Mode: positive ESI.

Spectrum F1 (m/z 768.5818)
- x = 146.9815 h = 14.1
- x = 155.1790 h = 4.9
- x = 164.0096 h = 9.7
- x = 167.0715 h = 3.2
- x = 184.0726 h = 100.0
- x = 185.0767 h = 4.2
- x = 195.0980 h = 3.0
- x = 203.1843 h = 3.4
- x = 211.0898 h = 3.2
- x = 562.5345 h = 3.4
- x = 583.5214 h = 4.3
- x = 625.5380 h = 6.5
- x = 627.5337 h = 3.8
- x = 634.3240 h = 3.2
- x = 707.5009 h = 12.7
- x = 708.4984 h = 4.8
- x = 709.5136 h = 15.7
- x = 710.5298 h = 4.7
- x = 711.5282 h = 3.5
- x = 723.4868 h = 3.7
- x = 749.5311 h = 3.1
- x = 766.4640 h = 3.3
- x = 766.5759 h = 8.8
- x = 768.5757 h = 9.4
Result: Best ion formula, uncertain: C42H84NNaO7P+. This scan alone may not settle the call. Retention 11.9 min.
Assigned peaks: 146.9815: C2H5NaO4P+ | 155.1790: C11H23+ | 709.5136: C39H75NaO7P+ loss of C3H9N

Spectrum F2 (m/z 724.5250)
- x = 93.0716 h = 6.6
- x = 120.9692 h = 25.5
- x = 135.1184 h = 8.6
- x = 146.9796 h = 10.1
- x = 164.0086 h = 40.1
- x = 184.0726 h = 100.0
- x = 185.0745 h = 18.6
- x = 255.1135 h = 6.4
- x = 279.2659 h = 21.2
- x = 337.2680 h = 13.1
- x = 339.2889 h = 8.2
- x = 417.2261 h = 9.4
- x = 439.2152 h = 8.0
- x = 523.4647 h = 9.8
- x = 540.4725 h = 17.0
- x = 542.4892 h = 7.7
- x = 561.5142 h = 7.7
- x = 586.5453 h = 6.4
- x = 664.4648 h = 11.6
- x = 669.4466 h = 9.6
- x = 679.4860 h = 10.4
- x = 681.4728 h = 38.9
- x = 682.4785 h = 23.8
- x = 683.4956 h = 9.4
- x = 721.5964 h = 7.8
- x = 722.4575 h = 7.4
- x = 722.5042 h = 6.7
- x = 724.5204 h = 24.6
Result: Ion formula C41H75NO7P+; adduct and structure open. Class: Glycerophospholipids. This scan alone may not settle the call. Retention 11.9 min.
Assigned peaks: 120.9692: C2H2O4P+ | 255.1135: C13H20O3P+ | 339.2889: C21H39O3+ | 681.4728: C38H68NO7P+• | 682.4785: C38H69NO7P+ loss of C3H6 | 724.5204: precursor

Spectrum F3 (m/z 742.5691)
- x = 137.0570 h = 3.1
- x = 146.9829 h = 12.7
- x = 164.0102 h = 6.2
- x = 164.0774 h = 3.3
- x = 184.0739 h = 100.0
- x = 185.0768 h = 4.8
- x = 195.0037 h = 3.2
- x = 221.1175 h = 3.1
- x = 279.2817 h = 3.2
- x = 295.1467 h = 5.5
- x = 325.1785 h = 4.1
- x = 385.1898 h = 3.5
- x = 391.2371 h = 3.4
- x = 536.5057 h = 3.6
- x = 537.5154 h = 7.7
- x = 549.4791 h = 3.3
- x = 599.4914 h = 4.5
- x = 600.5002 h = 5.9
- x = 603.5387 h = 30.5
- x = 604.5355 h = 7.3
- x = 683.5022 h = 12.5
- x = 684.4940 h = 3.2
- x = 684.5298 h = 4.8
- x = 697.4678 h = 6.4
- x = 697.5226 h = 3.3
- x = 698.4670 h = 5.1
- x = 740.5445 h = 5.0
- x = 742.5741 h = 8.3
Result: Likely formula C42H80NO7P ([M+H]+, ion C42H81NO7P+). Class: Glycerophospholipids. Retention 11.9 min.
Assigned peaks: 164.0102: C4H7NO4P+ | 683.5022: C39H72O7P+ loss of C3H9N | 684.5298: C39H75NO6P+ loss of C3H6O | 742.5741: precursor

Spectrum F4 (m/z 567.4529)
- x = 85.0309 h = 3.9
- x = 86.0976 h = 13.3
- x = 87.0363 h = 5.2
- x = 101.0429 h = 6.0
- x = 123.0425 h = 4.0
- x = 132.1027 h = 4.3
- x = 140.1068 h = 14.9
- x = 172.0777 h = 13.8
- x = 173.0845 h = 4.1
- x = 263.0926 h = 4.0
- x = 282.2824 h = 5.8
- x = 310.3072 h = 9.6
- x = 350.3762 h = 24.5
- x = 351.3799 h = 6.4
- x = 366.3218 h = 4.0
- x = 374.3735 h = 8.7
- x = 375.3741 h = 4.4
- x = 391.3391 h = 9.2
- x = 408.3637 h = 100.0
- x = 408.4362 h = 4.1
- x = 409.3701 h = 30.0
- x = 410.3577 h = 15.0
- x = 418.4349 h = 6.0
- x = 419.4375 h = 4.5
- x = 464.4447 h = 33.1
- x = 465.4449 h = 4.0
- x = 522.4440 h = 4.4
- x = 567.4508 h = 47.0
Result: Likely formula C33H62N2O3S ([M+H]+, ion C33H63N2O3S+). Class: Carboxylic acids and derivatives. Retention 12.0 min.
Assigned peaks: 140.1068: C8H14NO+ | 350.3762: C24H48N+ | 375.3741: C25H47N2+ | 391.3391: C26H47S+ | 408.3637: C26H50NS+ | 419.4375: C28H55N2+ | 464.4447: C30H58NO2+ | 567.4508: precursor

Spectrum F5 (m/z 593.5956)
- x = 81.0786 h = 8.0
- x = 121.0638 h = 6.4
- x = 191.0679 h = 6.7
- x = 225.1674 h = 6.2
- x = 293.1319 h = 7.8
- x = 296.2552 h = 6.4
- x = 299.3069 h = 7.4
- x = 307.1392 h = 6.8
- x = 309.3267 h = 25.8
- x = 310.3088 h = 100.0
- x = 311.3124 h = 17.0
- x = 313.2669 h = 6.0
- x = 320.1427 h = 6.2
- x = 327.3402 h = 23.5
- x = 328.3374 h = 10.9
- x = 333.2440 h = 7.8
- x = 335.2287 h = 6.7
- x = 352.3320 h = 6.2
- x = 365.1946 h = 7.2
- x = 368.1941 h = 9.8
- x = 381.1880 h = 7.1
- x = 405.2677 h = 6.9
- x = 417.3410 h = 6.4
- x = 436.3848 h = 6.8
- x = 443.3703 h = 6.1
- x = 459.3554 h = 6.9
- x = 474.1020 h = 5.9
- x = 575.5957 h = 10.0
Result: Tentatively CCCCCCCCCCCCCCCCCC(=O)NCCNC(=O)CCCCCCCCCCCCCCCCC or a related isomer (C38H76N2O2, [M+H]+). Class: Fatty Acyls. Retention 12.1 min.
Assigned peaks: 121.0638: C8H9O+ | 299.3069: C18H39N2O+ | 309.3267: C20H41N2+ | 310.3088: C20H40NO+
Possible structures for C38H76N2O2 [M+H]+ (probability): CCCCCCCCCCCCCCCCCC(=O)NCCNC(=O)CCCCCCCCCCCCCCCCC (0.50) | CC(C)CCCCCCCCCCCCCCC(=O)NCCNC(=O)CCCCCCCCCCCCCCC(C)C (0.10) | none of these (0.40)

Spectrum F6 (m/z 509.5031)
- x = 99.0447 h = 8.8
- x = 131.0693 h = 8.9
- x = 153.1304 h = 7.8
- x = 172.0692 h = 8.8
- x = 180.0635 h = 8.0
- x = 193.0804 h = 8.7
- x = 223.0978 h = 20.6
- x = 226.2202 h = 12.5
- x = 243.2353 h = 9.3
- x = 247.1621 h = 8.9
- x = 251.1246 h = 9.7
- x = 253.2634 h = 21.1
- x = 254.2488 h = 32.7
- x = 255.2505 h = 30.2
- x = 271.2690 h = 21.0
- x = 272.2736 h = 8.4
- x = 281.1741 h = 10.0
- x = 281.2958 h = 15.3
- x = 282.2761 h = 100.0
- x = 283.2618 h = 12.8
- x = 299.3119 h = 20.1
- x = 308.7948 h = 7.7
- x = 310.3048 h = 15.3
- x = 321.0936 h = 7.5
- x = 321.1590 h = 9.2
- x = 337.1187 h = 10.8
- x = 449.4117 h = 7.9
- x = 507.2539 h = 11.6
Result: Best ion formula, uncertain: C32H65N2O2+. This scan alone may not settle the call. Much of the strong signal is not assigned to this ion. Retention 12.1 min.

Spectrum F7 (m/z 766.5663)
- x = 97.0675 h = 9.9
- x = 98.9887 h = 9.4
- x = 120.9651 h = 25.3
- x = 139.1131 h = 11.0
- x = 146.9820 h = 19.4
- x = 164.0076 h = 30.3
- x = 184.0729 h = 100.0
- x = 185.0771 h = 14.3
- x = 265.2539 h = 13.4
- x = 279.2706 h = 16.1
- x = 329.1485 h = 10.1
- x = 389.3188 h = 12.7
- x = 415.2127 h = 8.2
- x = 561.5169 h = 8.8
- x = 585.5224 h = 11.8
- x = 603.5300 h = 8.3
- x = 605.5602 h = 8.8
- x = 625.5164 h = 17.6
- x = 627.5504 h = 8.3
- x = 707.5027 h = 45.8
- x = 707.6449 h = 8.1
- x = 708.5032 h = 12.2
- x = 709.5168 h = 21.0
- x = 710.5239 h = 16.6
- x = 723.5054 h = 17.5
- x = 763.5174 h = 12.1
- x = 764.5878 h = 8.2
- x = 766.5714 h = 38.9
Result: Best ion formula, uncertain: C44H81NO7P+. Class: Glycerophospholipids. This scan alone may not settle the call. Retention 12.1 min.
Assigned peaks: 585.5224: C39H69O3+ | 707.5027: C41H72O7P+ loss of C3H9N | 709.5168: C41H74O7P+ loss of C3H7N | 766.5714: precursor

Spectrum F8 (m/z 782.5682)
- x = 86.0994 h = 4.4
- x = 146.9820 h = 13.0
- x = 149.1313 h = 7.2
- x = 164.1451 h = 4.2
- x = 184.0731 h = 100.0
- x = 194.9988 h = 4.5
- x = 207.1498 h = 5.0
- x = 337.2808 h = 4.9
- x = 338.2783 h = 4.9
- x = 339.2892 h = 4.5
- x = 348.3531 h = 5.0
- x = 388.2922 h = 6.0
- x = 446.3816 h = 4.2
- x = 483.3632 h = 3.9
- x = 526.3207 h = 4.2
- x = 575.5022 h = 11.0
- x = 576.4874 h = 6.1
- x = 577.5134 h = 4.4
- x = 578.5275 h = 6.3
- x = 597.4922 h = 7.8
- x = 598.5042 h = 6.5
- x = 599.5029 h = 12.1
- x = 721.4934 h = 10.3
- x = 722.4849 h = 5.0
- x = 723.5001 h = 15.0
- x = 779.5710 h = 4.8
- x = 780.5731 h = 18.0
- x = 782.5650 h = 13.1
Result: Likely formula C44H80NO8P ([M+H]+, ion C44H81NO8P+). Class: Glycerophospholipids. Retention 12.1 min.
Assigned peaks: 149.1313: C11H17+ | 339.2892: C21H39O3+ | 446.3816: C25H52NO5+ | 575.5022: C37H67O4+ | 599.5029: C39H67O4+ | 782.5650: precursor

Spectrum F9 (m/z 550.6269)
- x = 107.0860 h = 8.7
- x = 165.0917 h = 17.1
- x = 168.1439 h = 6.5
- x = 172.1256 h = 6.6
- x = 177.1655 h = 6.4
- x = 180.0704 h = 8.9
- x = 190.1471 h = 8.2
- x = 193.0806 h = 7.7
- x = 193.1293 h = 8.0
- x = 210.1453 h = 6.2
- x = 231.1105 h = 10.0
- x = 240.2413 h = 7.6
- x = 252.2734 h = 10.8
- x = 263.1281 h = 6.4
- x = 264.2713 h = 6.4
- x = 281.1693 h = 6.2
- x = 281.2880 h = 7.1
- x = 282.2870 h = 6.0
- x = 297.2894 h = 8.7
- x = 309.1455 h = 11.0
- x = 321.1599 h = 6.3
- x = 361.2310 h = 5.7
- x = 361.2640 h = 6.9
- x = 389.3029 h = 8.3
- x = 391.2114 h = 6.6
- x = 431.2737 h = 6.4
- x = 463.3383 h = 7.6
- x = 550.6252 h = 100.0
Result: Best ion formula, uncertain: C38H80N+. Retention 12.1 min.

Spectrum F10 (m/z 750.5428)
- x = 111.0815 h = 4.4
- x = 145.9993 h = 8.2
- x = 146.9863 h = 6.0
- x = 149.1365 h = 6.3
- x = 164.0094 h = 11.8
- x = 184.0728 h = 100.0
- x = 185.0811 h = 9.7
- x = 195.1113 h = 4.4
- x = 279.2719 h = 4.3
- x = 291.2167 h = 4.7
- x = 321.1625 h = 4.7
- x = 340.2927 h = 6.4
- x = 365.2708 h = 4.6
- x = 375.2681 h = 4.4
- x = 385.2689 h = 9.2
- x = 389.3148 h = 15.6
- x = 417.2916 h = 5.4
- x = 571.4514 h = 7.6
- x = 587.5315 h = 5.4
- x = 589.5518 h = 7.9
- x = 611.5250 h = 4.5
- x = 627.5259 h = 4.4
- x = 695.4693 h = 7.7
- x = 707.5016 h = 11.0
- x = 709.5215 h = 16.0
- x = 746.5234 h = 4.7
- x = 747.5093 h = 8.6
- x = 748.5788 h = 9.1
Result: Best ion formula, uncertain: C43H77NO7P+. Retention 12.2 min.
Assigned peaks: 145.9993: C4H5NO3P+ | 185.0811: C9H13O4+ | 375.2681: C27H35O+ | 385.2689: C18H42O6P+ | 571.4514: C40H59O2+ | 589.5518: C39H73O3+ | 707.5016: C41H72O7P+ loss of C2H5N

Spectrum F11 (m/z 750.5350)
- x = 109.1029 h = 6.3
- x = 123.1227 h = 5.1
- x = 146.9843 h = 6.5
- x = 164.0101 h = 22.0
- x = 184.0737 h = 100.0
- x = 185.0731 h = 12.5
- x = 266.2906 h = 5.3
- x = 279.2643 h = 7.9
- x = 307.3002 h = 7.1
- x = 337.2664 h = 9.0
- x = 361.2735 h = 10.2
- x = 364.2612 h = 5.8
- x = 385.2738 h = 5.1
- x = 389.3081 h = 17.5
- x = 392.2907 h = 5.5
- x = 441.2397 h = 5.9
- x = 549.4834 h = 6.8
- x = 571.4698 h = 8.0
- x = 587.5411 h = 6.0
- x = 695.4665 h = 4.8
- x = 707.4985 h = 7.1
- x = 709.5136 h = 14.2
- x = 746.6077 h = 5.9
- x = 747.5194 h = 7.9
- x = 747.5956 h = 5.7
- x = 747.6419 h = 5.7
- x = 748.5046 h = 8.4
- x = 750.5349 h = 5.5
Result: Best ion formula, uncertain: C41H78NNaO7P+. This ion alone may not settle the call. Retention 12.2 min.
Assigned peaks: 146.9843: C4H4O4P+ | 279.2643: C17H36NaO+ | 307.3002: C21H39O+ | 361.2735: C23H37O3+ | 385.2738: C25H37O3+ | 389.3081: C28H39N+• | 441.2397: C23H38O6P+ | 549.4834: C33H66NaO4+ | 587.5411: C39H71O3+ | 707.4985: C39H73NaO7P+ loss of C2H5N | 750.5349: precursor

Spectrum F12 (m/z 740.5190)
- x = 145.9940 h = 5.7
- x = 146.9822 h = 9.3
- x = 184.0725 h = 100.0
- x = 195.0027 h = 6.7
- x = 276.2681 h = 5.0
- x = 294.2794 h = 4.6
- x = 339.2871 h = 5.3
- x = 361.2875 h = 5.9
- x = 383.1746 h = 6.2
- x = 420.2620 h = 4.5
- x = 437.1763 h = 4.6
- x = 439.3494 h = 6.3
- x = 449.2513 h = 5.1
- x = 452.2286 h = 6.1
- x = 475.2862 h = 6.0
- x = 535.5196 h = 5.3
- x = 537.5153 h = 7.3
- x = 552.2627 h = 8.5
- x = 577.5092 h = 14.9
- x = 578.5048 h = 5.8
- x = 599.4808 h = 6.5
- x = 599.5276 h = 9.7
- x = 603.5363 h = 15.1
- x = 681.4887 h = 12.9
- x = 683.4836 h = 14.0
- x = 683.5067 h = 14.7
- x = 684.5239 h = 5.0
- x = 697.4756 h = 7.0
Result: Likely formula C41H74NO8P ([M+H]+, ion C41H75NO8P+). Class: Glycerophospholipids. Retention 12.3 min.
Assigned peaks: 276.2681: C19H34N+ | 294.2794: C19H36NO+ | 339.2871: C21H39O3+ | 383.1746: C23H28O3P+ | 599.4808: C35H68O5P+ | 603.5363: C39H71O4+ | 683.4836: C38H70NO7P+• | 697.4756: C39H70O8P+ loss of C2H5N

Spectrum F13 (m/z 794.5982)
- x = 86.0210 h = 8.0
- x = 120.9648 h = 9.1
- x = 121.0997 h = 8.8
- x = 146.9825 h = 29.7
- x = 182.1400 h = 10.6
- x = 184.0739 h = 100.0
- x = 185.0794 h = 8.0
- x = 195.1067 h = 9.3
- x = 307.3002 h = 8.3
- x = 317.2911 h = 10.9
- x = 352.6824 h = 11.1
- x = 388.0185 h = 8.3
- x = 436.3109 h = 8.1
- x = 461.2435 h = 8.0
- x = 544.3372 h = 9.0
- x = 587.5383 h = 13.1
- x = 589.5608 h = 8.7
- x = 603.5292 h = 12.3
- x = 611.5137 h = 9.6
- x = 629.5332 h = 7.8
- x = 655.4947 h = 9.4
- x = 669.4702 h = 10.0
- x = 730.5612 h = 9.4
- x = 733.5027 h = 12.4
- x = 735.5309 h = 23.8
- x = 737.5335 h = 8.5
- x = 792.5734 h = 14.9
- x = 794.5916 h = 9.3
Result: Likely formula C46H84NO7P ([M+H]+, ion C46H85NO7P+). Class: Glycerophospholipids. This scan alone may not settle the call. Retention 12.3 min.
Assigned peaks: 307.3002: C21H39O+ | 544.3372: C28H51NO7P+ | 587.5383: C39H71O3+ | 611.5137: C37H72O4P+ | 669.4702: C37H68NO7P+• | 735.5309: C43H76O7P+ loss of C3H9N

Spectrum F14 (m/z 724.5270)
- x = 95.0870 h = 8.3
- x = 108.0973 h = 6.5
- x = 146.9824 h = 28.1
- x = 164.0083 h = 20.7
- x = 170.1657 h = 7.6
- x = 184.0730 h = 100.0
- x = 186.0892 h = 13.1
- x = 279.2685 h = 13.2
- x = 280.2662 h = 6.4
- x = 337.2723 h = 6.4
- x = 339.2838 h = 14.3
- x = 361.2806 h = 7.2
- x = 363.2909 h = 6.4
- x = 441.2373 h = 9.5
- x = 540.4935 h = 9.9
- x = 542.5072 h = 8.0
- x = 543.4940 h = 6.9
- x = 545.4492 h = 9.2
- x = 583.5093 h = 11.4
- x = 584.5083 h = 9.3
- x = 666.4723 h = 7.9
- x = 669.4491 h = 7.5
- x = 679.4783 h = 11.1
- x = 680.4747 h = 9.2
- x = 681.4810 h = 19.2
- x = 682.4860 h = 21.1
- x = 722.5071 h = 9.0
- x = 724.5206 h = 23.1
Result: Best ion formula, uncertain: C39H76NNaO7P+. This ion alone may not settle the call. Retention 12.5 min.
Assigned peaks: 146.9824: C2H5NaO4P+ | 164.0083: C2H8NNaO4P+ | 279.2685: C19H35O+ | 441.2373: C21H39NaO6P+ | 681.4810: C37H71NaO7P+ loss of C2H5N | 724.5206: precursor

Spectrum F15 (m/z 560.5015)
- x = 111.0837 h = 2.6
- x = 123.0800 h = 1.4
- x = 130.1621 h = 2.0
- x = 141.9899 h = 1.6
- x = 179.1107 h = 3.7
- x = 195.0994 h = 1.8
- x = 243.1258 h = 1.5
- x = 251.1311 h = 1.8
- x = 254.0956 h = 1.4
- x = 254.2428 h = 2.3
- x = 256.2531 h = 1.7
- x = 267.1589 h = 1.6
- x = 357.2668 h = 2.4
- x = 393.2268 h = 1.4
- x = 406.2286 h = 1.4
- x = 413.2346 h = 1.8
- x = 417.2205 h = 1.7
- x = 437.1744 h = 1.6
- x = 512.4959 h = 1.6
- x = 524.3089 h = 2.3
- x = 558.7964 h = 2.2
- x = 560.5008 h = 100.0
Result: Ion formula C34H67NNaO3+; adduct and structure open. This ion alone may not settle the call. Retention 12.5 min.

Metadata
Organism or sample type: Homo sapiens
Instrument: maXis
Run details: material: sputum; clinical group: cystic fibrosis; method: Bruker maXis Impact II, C18 reversed-phase LC-MS/MS; extract: ethyl acetate and methanol
Project: Longitudinal CF Sputum Samples
Repository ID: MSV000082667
